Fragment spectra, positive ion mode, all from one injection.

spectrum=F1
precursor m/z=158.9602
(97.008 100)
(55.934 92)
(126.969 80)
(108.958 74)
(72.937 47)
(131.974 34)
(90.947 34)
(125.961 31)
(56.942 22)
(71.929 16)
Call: Likely inorganic or metal-containing ion. Retention 0.4 min.

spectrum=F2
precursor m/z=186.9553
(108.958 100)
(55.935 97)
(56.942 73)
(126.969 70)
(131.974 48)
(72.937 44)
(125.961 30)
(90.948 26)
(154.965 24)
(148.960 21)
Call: Likely inorganic or metal-containing ion. Retention 0.5 min.

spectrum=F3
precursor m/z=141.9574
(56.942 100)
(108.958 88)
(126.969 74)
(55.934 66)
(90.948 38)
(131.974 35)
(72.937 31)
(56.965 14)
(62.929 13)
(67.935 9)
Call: Likely inorganic or metal-containing ion. Retention 0.6 min.

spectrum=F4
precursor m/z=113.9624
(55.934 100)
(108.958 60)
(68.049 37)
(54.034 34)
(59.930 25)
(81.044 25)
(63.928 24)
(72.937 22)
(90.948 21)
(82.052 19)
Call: Precursor loses 3 H2O to 59.930. Retention 0.6 min.

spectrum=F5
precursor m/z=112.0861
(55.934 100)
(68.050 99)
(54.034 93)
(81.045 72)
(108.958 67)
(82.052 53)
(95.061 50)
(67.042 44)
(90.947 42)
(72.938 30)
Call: Precursor loses NH3 to 95.061, CH5N to 81.045. The ion is C5H10N3+. Retention 0.7 min.

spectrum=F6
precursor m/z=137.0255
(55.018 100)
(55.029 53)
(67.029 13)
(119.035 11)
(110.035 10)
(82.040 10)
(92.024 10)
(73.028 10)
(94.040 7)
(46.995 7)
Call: Tentatively 3-methylsulfinylpropanoic acid, C[S+]([O-])CCC(=O)O (C4H8O3S, [M+H]+). Retention 0.9 min.
Candidates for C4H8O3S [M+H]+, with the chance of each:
- 3-methylsulfinylpropanoic acid, C[S+]([O-])CCC(=O)O 0.67
- other 0.33

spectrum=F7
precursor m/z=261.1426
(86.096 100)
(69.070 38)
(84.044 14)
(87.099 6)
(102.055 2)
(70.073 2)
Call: Tentatively Leu-Glu, CC(C)CC(N)C(=O)NC(CCC(=O)O)C(=O)O or a related isomer (C11H20N2O5, [M+H]+). Retention 1.2 min.
Candidates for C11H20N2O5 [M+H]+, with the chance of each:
- Leu-Glu, CC(C)CC(N)C(=O)NC(CCC(=O)O)C(=O)O 0.57
- other 0.43

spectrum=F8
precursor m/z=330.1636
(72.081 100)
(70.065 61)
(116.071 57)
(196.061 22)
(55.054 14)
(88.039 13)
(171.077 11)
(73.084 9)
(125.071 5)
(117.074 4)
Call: Likely Val-Asp-Pro, CC(C)C(N)C(=O)NC(CC(=O)O)C(=O)N1CCCC1C(=O)O or a close isomer (C14H23N3O6, [M+H]+). Class: Carboxylic acids and derivatives. Retention 1.7 min.
Candidates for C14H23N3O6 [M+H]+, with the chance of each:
- Val-Asp-Pro, CC(C)C(N)C(=O)NC(CC(=O)O)C(=O)N1CCCC1C(=O)O 0.76
- other 0.24

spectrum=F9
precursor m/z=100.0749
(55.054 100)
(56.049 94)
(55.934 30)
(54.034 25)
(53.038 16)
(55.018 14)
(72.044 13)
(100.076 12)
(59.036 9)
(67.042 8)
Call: Precursor loses C2H4 to 72.044, CH3NO to 55.054, C2H7N to 55.018, C2H6O to 54.034. Ion C5H10NO+, likely [M+H]+ of C5H9NO; structure open. Retention 2.0 min.

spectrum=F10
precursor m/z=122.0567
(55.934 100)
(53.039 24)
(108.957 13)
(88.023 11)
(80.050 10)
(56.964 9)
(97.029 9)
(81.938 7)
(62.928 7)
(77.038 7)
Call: The ion is C5H9NNaO+. This ion alone may not settle the call. Some main peaks are unassigned, so the spectrum may be mixed. Retention 2.0 min.

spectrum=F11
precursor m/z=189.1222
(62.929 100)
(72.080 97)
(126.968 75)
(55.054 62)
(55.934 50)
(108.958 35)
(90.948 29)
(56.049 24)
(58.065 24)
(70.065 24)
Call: Ion C8H17N2O3+, likely [M+H]+ of C8H16N2O3; structure open. Some main peaks are unassigned, so the spectrum may be mixed. Retention 2.1 min.

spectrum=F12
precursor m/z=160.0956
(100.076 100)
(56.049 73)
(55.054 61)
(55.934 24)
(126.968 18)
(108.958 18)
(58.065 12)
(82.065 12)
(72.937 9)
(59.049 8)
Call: Precursor loses C2H4O2 to 100.076. Likely C2:0 N-Acyl 5-aminovaleric acid, CC(=O)NCCCCC(=O)O or a close isomer (C7H13NO3, [M+H]+). Retention 2.2 min.
Candidates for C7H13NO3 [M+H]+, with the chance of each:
- C2:0 N-Acyl 5-aminovaleric acid, CC(=O)NCCCCC(=O)O 0.46
- other 0.54

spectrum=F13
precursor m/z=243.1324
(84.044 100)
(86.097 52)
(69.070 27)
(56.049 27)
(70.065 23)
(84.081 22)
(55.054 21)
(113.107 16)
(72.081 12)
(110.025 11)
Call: Ion C11H19N2O4+, likely [M+H]+ of C11H18N2O4; structure open. Retention 2.4 min.

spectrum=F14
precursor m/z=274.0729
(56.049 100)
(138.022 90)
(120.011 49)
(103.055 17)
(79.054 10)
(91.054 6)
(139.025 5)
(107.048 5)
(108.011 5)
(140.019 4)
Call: Fragments with one fitting formula: 103.055 C8H7+, 91.054 C7H7+, 79.054 C6H7+, 56.049 C3H6N+. Candidate ion formulas, none certain: C11H16NO5S+, score 0.55. The first would be C11H15NO5S as [M+H]+. Retention 2.6 min.

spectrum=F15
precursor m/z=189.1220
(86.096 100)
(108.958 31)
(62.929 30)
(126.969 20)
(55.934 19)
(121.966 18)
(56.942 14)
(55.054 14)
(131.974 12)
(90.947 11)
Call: Ion C8H17N2O3+, likely [M+H]+ of C8H16N2O3; structure open. Some main peaks are unassigned, so the spectrum may be mixed. Retention 2.7 min.

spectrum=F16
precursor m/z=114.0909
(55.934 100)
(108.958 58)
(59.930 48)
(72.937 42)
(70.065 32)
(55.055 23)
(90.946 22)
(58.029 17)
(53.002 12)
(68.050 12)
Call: Precursor loses C2H6O to 68.050, C4H8 to 58.029. Ion C6H12NO+, likely [M+H]+ of C6H11NO; structure open. Some main peaks are unassigned, so the spectrum may be mixed. Retention 4.5 min.

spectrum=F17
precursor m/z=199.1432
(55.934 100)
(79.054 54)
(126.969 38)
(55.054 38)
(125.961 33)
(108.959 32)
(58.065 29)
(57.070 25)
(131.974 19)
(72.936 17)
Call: Tentative composition C10H19N2O2+. This ion alone may not settle the call. Some main peaks are unassigned, so the spectrum may be mixed. Retention 5.2 min.

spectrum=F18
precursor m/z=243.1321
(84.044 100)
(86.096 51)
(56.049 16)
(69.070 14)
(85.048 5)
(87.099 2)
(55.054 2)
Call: Ion C11H19N2O4+, likely [M+H]+ of C11H18N2O4; structure open. Retention 5.3 min.
Candidates, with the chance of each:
- Pyroglutamylleucine, CC(C)CC(NC(=O)C1CCC(=O)N1)C(=O)O as [M+H]+ 0.16
- CC(C)CC1NC(=O)C(CCC(=O)O)NC1=O as [M+H]+ 0.04
- Glu-Leu, CC(C)CC(NC(=O)C(N)CCC(=O)O)C(=O)O as [M+H-H2O]+ 0.03
- other 0.77

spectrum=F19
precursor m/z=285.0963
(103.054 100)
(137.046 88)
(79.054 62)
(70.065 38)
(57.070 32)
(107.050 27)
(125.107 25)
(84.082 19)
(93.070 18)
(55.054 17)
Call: Tentative composition C14H13N4O3+. Retention 5.6 min.

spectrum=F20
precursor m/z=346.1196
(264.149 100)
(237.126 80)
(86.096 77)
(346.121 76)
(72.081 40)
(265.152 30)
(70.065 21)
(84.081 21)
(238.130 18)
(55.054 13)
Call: Fragments with one fitting formula: 86.096 C5H12N+, 84.081 C5H10N+, 72.081 C4H10N+, 70.065 C4H8N+, 55.054 C4H7+. Candidate ion formulas, none certain: C17H20N3O3S+, score 0.85. The first would be C17H19N3O3S as [M+H]+. Retention 5.7 min.

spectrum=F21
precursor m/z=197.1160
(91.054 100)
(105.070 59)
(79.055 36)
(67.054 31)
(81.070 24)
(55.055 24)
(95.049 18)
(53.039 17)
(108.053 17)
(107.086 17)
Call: Fragments with one fitting formula: 105.070 C8H9+, 91.054 C7H7+, 81.070 C6H9+, 79.055 C6H7+, 67.054 C5H7+. Retention 6.3 min.

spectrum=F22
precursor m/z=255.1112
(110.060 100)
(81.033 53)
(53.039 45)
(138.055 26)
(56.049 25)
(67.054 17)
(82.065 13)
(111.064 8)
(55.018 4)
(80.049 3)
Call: Tentatively O=C1NCCC=C1CC(=O)c1c[nH]c2ccccc12 (C15H14N2O2, [M+H]+). Retention 6.4 min.
Candidates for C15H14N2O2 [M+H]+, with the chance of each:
- O=C1NCCC=C1CC(=O)c1c[nH]c2ccccc12 0.69
- other 0.31

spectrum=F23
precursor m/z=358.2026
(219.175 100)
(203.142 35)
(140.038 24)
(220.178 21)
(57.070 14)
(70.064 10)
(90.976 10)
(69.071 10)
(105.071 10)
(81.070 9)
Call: Fragments with one fitting formula: 105.071 C8H9+, 81.070 C6H9+, 70.064 C4H8N+, 69.071 C5H9+, 57.070 C4H9+. Candidate ion formulas, none certain: C18H32NO4S+, score 0.59. The first would be C18H31NO4S as [M+H]+. Retention 7.3 min.

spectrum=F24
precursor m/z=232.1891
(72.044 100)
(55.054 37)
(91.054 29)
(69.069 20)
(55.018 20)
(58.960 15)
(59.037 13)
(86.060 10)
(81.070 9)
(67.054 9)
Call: Ion C12H26NO3+, likely [M+H]+ of C12H25NO3; structure open. Retention 7.5 min.

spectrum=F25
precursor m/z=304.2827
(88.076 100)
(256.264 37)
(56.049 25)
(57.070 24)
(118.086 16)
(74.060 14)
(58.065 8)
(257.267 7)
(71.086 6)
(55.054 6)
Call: Tentatively N,N-bis(2-hydroxyethyl)tridecan-1-amine oxide, CCCCCCCCCCCCC[N+]([O-])(CCO)CCO or a related isomer (C17H37NO3, [M+H]+). Retention 8.3 min.
Candidates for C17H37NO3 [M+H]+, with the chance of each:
- N,N-bis(2-hydroxyethyl)tridecan-1-amine oxide, CCCCCCCCCCCCC[N+]([O-])(CCO)CCO 0.53
- other 0.47

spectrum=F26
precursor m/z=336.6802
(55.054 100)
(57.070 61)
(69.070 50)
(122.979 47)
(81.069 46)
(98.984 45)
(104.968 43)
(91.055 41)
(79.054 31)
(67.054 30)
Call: Fragments with one fitting formula: 91.055 C7H7+, 81.069 C6H9+, 69.070 C5H9+, 57.070 C4H9+, 55.054 C4H7+. Retention 8.6 min.

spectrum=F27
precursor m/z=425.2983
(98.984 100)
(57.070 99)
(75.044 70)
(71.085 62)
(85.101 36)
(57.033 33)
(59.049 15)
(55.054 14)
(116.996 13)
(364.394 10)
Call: Likely the lipid LPA O-18:0 (C21H45O6P, [M+H]+). Retention 9.2 min.

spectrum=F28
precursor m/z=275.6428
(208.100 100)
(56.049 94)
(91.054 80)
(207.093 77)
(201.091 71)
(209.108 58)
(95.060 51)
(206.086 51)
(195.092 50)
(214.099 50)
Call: Fragments with one fitting formula: 56.049 C3H6N+. Retention 9.2 min.

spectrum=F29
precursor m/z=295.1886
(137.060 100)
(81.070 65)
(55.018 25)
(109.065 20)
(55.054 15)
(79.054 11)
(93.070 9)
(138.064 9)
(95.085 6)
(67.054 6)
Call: Tentative composition C17H27O4+. The call may need more than this one scan. Retention 9.3 min.
Candidates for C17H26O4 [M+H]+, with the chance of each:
- Nordihydrocapsiate, COc1cc(COC(=O)CCCCCC(C)C)ccc1O 0.10
- other 0.90

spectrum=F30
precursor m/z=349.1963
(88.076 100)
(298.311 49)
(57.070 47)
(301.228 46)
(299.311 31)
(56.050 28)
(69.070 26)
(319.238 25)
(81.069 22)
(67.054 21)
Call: Tentative composition C18H30NaO5+. Some main peaks are unassigned, so the spectrum may be mixed. Retention 9.3 min.

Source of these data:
Organism or sample type: Scopalina hapalia
Extract: dichloromethane-methanol (1:1) crude extract
Method: UHPLC-HRMS/MS positive mode
Material: marine sponge
Data set: Scopalina crude extracts
